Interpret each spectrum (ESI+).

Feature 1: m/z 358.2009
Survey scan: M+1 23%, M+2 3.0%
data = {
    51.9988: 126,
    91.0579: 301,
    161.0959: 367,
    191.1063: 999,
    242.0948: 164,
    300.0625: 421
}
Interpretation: Tentatively Bisphenol A diglycidyl ether, CC(C)(c1ccc(OCC2CO2)cc1)c1ccc(OCC2CO2)cc1 (C21H24O4, [M+NH4]+). (p = 0.69). Observed at 2.6 min.
Chance of each structure for C21H24O4 [M+NH4]+: 0.69 Bisphenol A diglycidyl ether, CC(C)(c1ccc(OCC2CO2)cc1)c1ccc(OCC2CO2)cc1; 0.31 something else
Assigned peaks: m/z 242.0948 C15H14O3+•; m/z 191.1063 C12H15O2+; m/z 161.0959 C11H13O+

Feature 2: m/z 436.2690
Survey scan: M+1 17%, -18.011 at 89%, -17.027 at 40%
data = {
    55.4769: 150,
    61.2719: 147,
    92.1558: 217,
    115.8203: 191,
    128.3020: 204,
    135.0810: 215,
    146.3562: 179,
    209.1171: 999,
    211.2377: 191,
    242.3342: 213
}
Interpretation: Composition C24H38NO6+; not identified further. A better scan would help confirm this. Some main peaks are unassigned, so the spectrum may be mixed. Observed at 2.6 min.

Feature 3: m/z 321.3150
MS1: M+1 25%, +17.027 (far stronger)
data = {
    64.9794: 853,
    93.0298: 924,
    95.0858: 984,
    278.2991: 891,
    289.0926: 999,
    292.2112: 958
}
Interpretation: Best ion formula, uncertain: C22H41O+. A better scan would help confirm this. Some main peaks are unassigned, so the spectrum may be mixed. Observed at 2.7 min.

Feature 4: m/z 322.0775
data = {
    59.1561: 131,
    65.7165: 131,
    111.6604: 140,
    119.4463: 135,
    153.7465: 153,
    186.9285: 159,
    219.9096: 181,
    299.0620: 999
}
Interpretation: Reads as siloxane background ion. A better scan would help confirm this. (p = 0.93). Observed at 2.6 min.

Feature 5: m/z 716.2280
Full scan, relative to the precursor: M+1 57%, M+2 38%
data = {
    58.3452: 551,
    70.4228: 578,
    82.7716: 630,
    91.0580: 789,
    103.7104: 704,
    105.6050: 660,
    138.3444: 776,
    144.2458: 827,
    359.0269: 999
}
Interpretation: Reads as siloxane background ion. A better scan would help confirm this. (p = 0.93). Observed at 2.6 min.

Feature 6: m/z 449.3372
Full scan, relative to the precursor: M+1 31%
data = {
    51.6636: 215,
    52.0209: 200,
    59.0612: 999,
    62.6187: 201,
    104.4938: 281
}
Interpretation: Best ion formula, uncertain: C26H45N2O4+. A better scan would help confirm this. (p = 0.74). Observed at 2.6 min.
Assigned peaks: m/z 59.0612 C2H7N2+

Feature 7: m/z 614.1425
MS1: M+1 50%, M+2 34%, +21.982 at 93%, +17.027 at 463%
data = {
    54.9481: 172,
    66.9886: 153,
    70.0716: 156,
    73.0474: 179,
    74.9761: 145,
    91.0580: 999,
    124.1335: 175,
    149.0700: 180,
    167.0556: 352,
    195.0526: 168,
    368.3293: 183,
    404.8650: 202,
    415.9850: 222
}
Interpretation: Reads as siloxane background ion. A better scan would help confirm this. (p = 0.93). Observed at 2.6 min.

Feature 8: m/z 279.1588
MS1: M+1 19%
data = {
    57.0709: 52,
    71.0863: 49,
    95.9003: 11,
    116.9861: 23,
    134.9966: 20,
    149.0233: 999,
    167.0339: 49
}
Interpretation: [M+H]+ of C16H22O4; a weak lead is MEHP, CCCCC(CC)COC(=O)c1ccccc1C(=O)O or something close to it. (p = 0.66). Observed at 2.5 min.
Chance of each structure for C16H22O4 [M+H]+: 0.42 MEHP, CCCCC(CC)COC(=O)c1ccccc1C(=O)O; 0.04 Octyl hydrogen phthalate, CCCCCCCCOC(=O)c1ccccc1C(=O)O; 0.54 something else
Assigned peaks: m/z 167.0339 C8H7O4+; m/z 149.0233 C8H5O3+; m/z 71.0863 C5H11+; m/z 57.0709 C4H9+

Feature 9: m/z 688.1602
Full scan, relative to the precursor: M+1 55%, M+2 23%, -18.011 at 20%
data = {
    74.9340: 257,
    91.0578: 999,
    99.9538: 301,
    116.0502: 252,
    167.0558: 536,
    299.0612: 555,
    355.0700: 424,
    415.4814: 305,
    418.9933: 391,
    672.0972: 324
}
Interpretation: Reads as siloxane background ion. A better scan would help confirm this. (p = 0.93). Observed at 2.7 min.

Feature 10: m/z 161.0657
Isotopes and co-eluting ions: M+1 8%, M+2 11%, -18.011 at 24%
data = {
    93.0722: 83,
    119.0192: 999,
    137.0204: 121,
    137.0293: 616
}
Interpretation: Reads as magnesium adduct ion (MgC5H13O4+). (p = 0.78). Observed at 2.6 min.

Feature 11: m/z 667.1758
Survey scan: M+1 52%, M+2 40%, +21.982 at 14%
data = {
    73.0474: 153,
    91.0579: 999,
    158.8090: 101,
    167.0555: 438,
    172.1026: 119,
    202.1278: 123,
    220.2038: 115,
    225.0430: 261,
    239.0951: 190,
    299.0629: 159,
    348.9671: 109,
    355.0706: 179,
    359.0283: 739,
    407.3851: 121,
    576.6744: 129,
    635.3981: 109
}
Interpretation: Reads as siloxane background ion. (p = 0.95). Observed at 2.5 min.

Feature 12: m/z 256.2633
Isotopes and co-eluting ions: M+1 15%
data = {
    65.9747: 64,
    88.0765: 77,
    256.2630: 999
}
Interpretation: Composition C16H34NO+; not identified further. A better scan would help confirm this. (p = 0.95). Observed at 2.6 min.
Chance of each structure for C16H33NO [M+H]+: 0.14 Palmitamide, CCCCCCCCCCCCCCCC(N)=O; 0.03 4-Dodecylmorpholine, CCCCCCCCCCCCN1CCOCC1; 0.83 something else
Assigned peaks: m/z 256.2630 C16H34NO+ precursor; m/z 88.0765 C4H10NO+

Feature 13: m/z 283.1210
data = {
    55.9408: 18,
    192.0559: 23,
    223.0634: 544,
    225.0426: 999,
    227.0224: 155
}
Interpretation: Reads as siloxane background ion. (p = 0.95). Observed at 2.6 min.

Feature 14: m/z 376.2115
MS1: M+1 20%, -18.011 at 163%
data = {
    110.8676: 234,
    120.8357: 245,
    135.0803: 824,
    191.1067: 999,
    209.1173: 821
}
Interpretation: [M+NH4]+ of C21H26O5, probably Bisphenol A (2,3-dihydroxypropyl) glycidyl ether, CC(C)(c1ccc(OCC(O)CO)cc1)c1ccc(OCC2CO2)cc1. Class: Benzene and substituted derivatives. (p = 0.83). Observed at 2.6 min.
Chance of each structure for C21H26O5 [M+NH4]+: 0.83 Bisphenol A (2,3-dihydroxypropyl) glycidyl ether, CC(C)(c1ccc(OCC(O)CO)cc1)c1ccc(OCC2CO2)cc1; 0.10 COC(O)COc1ccc(C(C)(C)c2ccc(OCC3CO3)cc2)cc1; 0.07 something else
Assigned peaks: m/z 209.1173 C12H17O3+ (*C(C)(C)c1ccc(OCC(O)CO)cc1); m/z 191.1067 C12H15O2+ (*C(C)(C)c1ccc(OCC2CO2)cc1); m/z 135.0803 C9H11O+

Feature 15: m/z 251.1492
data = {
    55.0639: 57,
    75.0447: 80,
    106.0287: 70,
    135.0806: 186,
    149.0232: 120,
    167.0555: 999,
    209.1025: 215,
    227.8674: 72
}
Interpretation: Formula: undetermined. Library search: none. The spectrum may be mixed. Observed at 2.7 min.

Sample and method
Species: Homo sapiens
Acquired on: Thermo Scientific Q Exactive Orbitrap
Time: 1 month after transplantation
Method: lipidomics positive mode
Material: cerebrospinal fluid
Treatment: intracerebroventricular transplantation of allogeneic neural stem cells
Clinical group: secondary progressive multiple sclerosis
Sample: time group: FU1
Study: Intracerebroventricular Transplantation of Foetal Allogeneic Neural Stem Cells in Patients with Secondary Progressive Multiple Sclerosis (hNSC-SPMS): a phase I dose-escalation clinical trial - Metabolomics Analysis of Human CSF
